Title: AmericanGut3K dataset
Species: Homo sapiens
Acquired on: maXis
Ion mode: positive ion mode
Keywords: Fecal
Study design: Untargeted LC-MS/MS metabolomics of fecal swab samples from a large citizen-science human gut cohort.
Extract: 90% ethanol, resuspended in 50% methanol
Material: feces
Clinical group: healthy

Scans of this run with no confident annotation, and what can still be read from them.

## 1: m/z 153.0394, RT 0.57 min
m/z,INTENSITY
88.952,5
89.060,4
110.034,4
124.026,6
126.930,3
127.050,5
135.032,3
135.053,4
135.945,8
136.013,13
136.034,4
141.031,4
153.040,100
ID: Likely formula C5H4N4O2 ([M+H]+, ion C5H5N4O2+).

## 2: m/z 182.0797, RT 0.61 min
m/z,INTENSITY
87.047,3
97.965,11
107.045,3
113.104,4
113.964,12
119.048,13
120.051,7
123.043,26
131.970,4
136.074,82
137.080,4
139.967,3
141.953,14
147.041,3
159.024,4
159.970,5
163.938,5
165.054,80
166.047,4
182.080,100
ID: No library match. Tentative formulas, best first: C9H12NO3+, score 0.87. Top candidate: [M+H]+ of C9H11NO3. If C9H12NO3+: main product ions: 166.047 C8H8NO3+, 165.054 C9H9O3+, 136.074 C8H10NO+, 123.043 C7H7O2+, 119.048 C8H7O+. Neutral losses: NH3 to 165.054, CH2O2 to 136.074.

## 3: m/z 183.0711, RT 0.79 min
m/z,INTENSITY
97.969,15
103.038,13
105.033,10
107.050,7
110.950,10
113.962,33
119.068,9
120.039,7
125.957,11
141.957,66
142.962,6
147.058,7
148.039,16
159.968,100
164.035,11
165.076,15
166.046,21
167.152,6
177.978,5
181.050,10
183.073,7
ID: Reads as inorganic or metal-containing ion. This scan alone may not settle the call.

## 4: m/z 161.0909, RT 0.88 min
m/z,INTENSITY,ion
82.934,6,
83.089,6,
84.878,4,
97.066,7,
100.074,100,C5H10NO+
115.976,6,
141.953,5,
142.085,7,
142.953,7,
146.060,6,
149.986,6,
ID: Best ion formula, uncertain: C6H13N2O3+.
Candidates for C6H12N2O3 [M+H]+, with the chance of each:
- 5-(carbamoylamino)pentanoic acid, NC(=O)NCCCCC(=O)O: 0.20
- none of these: 0.80

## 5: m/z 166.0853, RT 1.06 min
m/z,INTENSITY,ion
74.951,4,
84.959,11,
120.080,100,C8H10N+ phenylalanine immonium
124.085,12,
137.067,4,
138.098,7,
149.042,5,
149.061,10,
166.086,44,precursor
ID: [M+H]+ of C9H11NO2, probably Phenylalanine, NC(Cc1ccccc1)C(=O)O. This scan alone may not settle the call.
Candidates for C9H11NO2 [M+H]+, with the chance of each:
- Phenylalanine, NC(Cc1ccccc1)C(=O)O: 0.79
- none of these: 0.21

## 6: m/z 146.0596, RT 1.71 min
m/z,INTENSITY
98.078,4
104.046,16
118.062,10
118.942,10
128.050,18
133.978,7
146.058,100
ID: Best ion formula, uncertain: C9H8NO+. This scan alone may not settle the call.

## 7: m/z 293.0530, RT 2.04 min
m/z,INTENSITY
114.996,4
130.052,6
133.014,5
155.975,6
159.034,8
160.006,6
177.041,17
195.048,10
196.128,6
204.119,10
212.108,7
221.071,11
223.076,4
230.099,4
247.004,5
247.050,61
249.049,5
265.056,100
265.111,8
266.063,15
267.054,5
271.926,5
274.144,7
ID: Reads as metal adduct ion.

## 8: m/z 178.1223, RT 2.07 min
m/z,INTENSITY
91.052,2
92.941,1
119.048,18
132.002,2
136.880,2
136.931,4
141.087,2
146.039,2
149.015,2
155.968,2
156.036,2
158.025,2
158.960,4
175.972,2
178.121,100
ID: Best ion formula, uncertain: C11H16NO+.
